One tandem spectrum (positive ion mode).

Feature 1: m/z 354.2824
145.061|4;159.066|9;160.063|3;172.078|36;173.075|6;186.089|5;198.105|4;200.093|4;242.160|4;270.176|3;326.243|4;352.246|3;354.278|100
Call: Tentative composition C24H36NO+. RT = 5.8 min

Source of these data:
Organism or sample type: Pseudomonas aeruginosa
Acquired on: microTOF LC
Sample: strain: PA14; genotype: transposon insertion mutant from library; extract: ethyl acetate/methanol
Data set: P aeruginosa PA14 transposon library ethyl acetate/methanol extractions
